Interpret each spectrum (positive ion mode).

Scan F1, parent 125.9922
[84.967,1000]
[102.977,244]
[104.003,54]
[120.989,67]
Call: Reads as inorganic or metal-containing ion. Observed at 1.5 min.

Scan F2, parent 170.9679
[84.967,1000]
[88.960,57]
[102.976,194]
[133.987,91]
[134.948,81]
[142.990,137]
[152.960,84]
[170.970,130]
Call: Reads as inorganic or metal-containing ion. Observed at 1.4 min.

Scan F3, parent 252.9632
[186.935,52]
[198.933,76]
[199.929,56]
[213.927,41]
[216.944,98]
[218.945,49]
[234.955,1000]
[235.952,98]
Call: Reads as inorganic or metal-containing ion. Observed at 1.4 min.

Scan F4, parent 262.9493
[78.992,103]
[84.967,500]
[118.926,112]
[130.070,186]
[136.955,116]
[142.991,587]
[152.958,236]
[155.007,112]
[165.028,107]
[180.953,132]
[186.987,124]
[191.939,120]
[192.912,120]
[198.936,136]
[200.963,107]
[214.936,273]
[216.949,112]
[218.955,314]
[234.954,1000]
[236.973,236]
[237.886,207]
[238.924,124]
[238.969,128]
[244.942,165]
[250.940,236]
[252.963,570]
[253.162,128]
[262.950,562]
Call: Precursor loses CO to 234.954, CH2O2 + H2O to 198.936. Observed at 1.5 min.

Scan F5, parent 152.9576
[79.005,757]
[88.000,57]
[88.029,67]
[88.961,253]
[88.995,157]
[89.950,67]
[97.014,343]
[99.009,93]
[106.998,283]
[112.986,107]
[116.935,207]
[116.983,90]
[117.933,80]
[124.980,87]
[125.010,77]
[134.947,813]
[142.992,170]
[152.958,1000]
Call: Precursor loses H2O to 134.947, HCl to 116.983. Observed at 1.5 min.

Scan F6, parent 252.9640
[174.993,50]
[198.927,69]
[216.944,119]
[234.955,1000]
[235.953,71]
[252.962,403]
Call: Reads as inorganic or metal-containing ion. Observed at 1.4 min.

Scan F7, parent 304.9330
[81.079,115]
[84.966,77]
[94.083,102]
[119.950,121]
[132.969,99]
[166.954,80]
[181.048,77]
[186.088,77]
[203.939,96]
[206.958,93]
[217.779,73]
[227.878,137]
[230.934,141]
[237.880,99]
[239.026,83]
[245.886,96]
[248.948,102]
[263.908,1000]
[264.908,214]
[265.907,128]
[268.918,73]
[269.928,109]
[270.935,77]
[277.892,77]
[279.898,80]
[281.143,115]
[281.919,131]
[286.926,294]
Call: Reads as inorganic or metal-containing ion. A better scan would help confirm this. Observed at 1.5 min.

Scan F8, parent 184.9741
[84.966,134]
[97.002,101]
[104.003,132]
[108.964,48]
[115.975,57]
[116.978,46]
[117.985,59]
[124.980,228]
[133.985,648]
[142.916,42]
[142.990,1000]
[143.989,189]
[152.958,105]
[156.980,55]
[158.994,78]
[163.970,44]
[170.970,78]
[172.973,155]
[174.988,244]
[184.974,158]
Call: Reads as inorganic or metal-containing ion. Observed at 1.4 min.

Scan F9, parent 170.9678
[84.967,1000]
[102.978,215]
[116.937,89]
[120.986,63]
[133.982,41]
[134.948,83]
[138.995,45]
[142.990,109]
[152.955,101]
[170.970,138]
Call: Reads as inorganic or metal-containing ion. Observed at 1.4 min.

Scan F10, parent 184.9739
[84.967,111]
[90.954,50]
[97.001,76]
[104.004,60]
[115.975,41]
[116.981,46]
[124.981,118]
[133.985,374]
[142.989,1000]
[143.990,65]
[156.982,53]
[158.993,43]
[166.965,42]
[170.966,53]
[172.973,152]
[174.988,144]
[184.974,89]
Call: Reads as inorganic or metal-containing ion. Observed at 1.4 min.

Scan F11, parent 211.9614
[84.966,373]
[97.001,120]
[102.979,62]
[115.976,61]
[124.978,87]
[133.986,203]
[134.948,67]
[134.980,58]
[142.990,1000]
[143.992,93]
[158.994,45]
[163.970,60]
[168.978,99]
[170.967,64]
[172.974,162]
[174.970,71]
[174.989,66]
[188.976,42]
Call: Reads as inorganic or metal-containing ion. Observed at 1.4 min.

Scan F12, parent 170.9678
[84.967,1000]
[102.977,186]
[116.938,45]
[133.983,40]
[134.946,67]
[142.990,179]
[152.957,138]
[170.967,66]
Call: Reads as inorganic or metal-containing ion. Observed at 1.4 min.

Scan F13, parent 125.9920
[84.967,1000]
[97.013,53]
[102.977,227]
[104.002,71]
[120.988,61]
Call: Reads as inorganic or metal-containing ion. Observed at 1.5 min.

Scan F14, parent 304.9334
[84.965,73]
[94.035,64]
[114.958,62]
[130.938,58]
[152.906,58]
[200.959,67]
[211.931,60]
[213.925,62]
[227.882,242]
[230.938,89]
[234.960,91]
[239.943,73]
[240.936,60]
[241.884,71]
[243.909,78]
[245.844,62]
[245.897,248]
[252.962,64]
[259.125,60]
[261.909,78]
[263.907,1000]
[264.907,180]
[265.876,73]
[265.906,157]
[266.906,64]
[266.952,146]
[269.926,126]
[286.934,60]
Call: Reads as inorganic or metal-containing ion. A better scan would help confirm this. Observed at 1.5 min.

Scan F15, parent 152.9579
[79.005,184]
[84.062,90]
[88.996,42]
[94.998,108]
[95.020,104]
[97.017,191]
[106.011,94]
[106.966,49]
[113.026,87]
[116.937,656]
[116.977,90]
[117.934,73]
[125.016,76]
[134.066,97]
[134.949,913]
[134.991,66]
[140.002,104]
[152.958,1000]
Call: Precursor loses H2O to 134.949, 2 H2O to 116.937. Observed at 1.5 min.

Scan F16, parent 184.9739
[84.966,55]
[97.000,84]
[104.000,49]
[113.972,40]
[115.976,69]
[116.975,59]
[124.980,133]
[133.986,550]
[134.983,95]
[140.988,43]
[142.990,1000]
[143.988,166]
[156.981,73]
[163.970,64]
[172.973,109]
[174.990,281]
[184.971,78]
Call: Reads as inorganic or metal-containing ion. Observed at 1.4 min.

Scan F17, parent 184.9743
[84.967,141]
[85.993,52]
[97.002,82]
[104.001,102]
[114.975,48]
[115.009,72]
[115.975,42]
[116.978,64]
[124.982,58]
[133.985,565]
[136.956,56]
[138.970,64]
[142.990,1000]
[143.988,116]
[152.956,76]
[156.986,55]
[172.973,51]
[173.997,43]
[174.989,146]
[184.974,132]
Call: Reads as inorganic or metal-containing ion. Observed at 1.4 min.

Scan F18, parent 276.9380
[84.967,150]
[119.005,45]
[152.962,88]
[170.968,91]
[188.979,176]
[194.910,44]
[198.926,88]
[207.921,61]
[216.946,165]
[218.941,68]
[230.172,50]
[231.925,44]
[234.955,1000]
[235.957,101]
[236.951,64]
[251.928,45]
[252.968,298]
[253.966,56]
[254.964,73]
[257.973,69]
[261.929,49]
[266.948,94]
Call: Reads as inorganic or metal-containing ion. Observed at 1.5 min.

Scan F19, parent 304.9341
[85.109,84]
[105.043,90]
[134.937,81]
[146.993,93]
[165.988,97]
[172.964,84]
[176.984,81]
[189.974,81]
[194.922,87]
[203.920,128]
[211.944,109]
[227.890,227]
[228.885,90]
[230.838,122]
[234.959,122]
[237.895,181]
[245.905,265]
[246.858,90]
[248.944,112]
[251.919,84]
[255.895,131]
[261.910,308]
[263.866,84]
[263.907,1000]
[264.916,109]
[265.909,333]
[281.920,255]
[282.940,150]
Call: Reads as inorganic or metal-containing ion. A better scan would help confirm this. Observed at 1.5 min.

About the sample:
Source: Mus musculus
Instrument: impact
Extract: organic (dichloromethane:methanol 3:1)
Time: 8 weeks post-infection
Treatment: uninfected control
Material: ear tissue, lesion-adjacent edge or matched edge
Data set: Leishmania major ear infection Apr 2017
MassIVE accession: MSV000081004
